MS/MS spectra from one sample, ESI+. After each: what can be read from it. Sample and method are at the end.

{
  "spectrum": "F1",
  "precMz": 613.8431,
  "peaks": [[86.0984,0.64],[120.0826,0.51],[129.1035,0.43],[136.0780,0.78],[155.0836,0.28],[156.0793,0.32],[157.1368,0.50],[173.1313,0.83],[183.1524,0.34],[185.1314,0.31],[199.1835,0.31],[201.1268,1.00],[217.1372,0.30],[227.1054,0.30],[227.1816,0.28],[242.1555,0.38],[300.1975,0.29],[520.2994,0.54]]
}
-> No annotation. Retention 3.9 min.

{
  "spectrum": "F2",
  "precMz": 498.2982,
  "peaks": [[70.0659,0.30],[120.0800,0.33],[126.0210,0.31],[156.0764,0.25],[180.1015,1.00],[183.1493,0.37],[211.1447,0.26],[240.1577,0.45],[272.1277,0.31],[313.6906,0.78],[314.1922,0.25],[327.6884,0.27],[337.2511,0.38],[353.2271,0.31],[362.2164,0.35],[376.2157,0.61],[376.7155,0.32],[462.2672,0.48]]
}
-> Fragments with one fitting formula: 156.0764 C6H10N3O2+, 70.0659 C4H8N+. Often a marker: 70.0659 (proline immonium); isomers are possible. Retention 4.0 min.

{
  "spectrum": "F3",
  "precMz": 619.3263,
  "peaks": [[120.0790,0.89],[141.0999,0.14],[169.0948,0.16],[169.1313,0.14],[204.1312,0.17],[217.1308,0.35,"C8H17N4O3+"],[219.1464,1.00,"C8H19N4O3+"],[220.1495,0.16],[227.0995,0.48,"C5H15N4O6+"],[245.1246,0.23,"C9H17N4O4+"],[247.1407,0.56,"C9H19N4O4+"],[326.1667,0.35,"C22H20N3+"],[351.1989,0.27,"C12H27N6O6+"],[450.2652,0.13],[460.7408,0.15],[477.9833,0.19],[539.9991,0.49],[558.0078,0.14]]
}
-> Best ion formula, uncertain: C33H43N6O6+. Retention 4.1 min.

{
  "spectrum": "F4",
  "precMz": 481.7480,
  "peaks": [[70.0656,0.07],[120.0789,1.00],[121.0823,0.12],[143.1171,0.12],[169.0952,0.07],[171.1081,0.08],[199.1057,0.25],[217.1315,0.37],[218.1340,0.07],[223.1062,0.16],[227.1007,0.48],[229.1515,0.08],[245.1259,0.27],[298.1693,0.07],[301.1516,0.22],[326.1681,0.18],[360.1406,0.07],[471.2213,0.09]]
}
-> Fragments with one fitting formula: 70.0656 C4H8N+. Retention 4.1 min.

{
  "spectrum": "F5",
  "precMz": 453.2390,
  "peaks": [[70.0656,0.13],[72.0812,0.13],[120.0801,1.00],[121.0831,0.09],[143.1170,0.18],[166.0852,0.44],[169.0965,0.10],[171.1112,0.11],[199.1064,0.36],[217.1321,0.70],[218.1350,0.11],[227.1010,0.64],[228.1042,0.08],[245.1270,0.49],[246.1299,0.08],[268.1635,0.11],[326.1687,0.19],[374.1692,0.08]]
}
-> Fragments with one fitting formula: 72.0812 C4H10N+, 70.0656 C4H8N+. Retention 4.1 min.

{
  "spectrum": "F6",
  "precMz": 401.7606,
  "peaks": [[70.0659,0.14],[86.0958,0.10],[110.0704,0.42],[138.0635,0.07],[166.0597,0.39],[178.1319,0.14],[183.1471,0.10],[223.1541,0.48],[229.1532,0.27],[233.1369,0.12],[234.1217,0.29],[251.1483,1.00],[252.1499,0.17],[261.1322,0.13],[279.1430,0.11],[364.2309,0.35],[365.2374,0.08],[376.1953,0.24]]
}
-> Fragments with one fitting formula: 86.0958 C5H12N+, 70.0659 C4H8N+. Retention 4.1 min.

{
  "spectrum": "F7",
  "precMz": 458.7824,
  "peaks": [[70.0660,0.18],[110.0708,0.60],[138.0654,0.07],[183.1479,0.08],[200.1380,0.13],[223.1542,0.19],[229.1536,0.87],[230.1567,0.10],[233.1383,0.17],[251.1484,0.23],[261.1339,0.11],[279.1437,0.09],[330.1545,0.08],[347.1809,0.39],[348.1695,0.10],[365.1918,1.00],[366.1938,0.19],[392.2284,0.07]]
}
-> Fragments with one fitting formula: 110.0708 C5H8N3+, 70.0660 C4H8N+. Often a marker: 110.0708 (histidine immonium), 70.0660 (proline immonium); isomers are possible. Retention 4.2 min.

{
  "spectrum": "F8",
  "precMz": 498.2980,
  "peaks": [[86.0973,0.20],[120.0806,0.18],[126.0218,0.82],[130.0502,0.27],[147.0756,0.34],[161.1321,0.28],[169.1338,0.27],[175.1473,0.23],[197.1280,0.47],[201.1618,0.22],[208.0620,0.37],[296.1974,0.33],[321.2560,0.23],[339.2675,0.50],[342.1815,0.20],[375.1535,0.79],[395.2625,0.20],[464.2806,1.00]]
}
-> Fragments with one fitting formula: 161.1321 C12H17+, 130.0502 C5H8NO3+, 86.0973 C5H12N+. Often a marker: 86.0973 (leucine or isoleucine immonium); isomers are possible. Retention 4.2 min.

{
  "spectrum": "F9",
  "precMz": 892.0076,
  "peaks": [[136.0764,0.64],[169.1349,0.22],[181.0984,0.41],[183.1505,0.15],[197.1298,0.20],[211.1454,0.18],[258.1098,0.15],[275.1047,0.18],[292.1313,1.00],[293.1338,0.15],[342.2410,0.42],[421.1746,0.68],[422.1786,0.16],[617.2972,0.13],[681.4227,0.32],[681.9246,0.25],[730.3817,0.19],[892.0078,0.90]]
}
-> Fragments with one fitting formula: 169.1349 C9H17N2O+. Retention 4.3 min.

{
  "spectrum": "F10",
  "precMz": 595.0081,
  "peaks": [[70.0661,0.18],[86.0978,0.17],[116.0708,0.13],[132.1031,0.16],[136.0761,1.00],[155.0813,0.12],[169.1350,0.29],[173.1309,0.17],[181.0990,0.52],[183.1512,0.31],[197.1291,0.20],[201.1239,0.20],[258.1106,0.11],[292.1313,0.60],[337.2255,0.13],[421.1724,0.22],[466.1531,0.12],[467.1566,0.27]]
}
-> Fragments with one fitting formula: 169.1350 C9H17N2O+, 132.1031 C6H14NO2+, 116.0708 C5H10NO2+, 70.0661 C4H8N+. Often a marker: 70.0661 (proline immonium); isomers are possible. Retention 4.3 min.

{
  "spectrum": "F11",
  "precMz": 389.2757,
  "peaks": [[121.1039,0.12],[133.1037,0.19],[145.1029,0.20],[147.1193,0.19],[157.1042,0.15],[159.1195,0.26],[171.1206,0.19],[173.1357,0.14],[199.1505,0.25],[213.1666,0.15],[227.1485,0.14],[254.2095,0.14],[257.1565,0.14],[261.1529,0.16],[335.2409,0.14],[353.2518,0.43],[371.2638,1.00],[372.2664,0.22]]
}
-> No annotation. Retention 4.5 min.

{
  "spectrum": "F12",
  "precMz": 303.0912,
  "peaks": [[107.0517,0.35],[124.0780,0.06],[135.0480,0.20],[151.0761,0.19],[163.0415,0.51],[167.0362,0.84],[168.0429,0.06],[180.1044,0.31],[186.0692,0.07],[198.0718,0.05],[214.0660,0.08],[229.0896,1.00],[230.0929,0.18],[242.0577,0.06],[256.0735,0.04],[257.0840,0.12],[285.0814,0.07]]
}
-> Candidate ion formulas, none certain: C14H15N4O2S+ 0.65. The first would be C14H14N4O2S as [M+H]+. Under C14H15N4O2S+: fragments: 285.0814 C14H13N4OS+, 214.0660 C8H12N3O2S+, 151.0761 C9H11O2+. Retention 4.6 min.

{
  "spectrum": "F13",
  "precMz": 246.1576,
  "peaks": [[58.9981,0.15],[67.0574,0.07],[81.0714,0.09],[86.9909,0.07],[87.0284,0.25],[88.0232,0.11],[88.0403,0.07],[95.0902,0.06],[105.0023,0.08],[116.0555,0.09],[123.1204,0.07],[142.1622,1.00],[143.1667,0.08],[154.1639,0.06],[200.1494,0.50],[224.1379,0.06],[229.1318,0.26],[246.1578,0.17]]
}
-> Losses from the precursor: NH3 to 229.1318. Retention 4.6 min.

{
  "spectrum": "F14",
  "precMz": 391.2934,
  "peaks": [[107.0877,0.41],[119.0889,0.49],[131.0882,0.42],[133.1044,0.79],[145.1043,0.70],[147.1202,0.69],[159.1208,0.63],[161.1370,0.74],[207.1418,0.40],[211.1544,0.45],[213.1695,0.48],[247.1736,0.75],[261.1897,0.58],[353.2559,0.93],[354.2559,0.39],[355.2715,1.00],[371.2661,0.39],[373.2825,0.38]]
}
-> Losses from the precursor: H2O to 373.2825, 2 H2O to 355.2715. Retention 4.7 min.

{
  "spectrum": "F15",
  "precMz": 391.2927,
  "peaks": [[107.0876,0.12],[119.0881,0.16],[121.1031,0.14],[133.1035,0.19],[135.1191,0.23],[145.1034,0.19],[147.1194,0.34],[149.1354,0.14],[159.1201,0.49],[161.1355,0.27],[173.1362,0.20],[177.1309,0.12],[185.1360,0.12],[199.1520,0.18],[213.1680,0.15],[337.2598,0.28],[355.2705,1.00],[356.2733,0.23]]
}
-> Losses from the precursor: 2 H2O to 355.2705, 3 H2O to 337.2598. Retention 4.8 min.

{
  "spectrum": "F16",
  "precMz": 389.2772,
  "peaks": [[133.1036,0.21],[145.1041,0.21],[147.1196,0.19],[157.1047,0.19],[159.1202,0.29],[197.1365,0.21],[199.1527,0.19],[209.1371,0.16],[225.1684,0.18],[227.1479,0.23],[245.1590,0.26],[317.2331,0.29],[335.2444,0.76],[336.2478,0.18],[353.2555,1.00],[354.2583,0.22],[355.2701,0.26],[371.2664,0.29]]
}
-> Losses from the precursor: H2O to 371.2664, 2 H2O to 353.2555, 3 H2O to 335.2444. Retention 4.9 min.

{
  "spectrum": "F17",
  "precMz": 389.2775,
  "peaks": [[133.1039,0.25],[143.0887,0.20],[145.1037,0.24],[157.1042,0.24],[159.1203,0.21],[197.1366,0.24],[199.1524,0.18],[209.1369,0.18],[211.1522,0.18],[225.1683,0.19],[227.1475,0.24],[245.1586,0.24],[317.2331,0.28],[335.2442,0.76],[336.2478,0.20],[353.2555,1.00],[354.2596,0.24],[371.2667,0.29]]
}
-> Losses from the precursor: H2O to 371.2667, 2 H2O to 353.2555. Retention 4.9 min.

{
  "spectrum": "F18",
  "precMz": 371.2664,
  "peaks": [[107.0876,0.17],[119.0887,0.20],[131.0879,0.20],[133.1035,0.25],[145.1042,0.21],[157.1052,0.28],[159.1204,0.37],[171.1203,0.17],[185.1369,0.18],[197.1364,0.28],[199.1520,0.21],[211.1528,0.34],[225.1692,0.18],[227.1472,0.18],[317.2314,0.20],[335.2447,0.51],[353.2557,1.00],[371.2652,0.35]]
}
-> Losses from the precursor: H2O to 353.2557, 2 H2O to 335.2447. Retention 4.9 min.

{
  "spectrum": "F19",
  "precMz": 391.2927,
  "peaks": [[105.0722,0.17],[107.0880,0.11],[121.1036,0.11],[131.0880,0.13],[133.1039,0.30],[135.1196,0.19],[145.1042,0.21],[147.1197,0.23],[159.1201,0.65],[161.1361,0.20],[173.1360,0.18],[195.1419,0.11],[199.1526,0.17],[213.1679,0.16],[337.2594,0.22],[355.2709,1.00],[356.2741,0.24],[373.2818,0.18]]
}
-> Losses from the precursor: H2O to 373.2818, 2 H2O to 355.2709. Retention 4.9 min.

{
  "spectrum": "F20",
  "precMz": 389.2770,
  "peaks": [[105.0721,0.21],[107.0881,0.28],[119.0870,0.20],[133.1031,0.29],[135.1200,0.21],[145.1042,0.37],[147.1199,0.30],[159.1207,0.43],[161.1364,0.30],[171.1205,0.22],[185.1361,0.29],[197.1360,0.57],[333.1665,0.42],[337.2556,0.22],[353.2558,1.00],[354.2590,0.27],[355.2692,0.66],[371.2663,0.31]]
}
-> Losses from the precursor: H2O to 371.2663, 2 H2O to 353.2558. Retention 5.1 min.

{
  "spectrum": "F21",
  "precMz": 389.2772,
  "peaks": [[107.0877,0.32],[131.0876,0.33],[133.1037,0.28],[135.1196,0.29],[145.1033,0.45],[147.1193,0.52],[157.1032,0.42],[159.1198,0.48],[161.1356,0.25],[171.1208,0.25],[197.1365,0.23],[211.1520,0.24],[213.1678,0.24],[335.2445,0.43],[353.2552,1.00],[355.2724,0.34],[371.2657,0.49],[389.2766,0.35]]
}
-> Losses from the precursor: H2O to 371.2657, 2 H2O to 353.2552, 3 H2O to 335.2445. Retention 5.1 min.

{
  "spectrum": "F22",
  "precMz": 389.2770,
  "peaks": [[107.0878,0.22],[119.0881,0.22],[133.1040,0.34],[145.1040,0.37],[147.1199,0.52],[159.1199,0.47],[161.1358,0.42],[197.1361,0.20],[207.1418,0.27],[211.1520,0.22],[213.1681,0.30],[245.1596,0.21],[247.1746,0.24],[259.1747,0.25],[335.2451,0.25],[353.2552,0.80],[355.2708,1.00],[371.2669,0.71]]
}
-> Losses from the precursor: H2O to 371.2669, 2 H2O to 353.2552, 3 H2O to 335.2451. Retention 5.2 min.

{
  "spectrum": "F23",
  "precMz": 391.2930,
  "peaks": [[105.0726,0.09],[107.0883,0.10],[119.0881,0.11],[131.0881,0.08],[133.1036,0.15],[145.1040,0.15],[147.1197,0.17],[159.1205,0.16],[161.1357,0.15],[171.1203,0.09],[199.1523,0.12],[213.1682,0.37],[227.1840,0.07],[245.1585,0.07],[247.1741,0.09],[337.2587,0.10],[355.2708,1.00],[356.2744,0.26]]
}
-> Losses from the precursor: 2 H2O to 355.2708. Retention 5.2 min.

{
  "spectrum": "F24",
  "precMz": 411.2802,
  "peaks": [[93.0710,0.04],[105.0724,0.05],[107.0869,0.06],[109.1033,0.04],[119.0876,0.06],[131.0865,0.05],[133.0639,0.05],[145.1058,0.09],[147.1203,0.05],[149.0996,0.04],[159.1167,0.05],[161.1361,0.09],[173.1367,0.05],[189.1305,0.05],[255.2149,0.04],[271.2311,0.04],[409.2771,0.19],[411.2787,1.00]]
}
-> Fragments with one fitting formula: 159.1167 C12H15+, 131.0865 C10H11+, 93.0710 C7H9+. Retention 5.5 min.

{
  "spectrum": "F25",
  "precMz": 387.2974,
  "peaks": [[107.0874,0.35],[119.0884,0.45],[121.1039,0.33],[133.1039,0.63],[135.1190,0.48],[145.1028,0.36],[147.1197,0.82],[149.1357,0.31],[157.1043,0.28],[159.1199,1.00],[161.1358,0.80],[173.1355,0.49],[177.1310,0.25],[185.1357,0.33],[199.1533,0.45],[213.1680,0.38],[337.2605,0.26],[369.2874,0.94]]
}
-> Losses from the precursor: H2O to 369.2874. Retention 5.5 min.

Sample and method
Sample origin: Mus musculus
Instrument: impact
Sample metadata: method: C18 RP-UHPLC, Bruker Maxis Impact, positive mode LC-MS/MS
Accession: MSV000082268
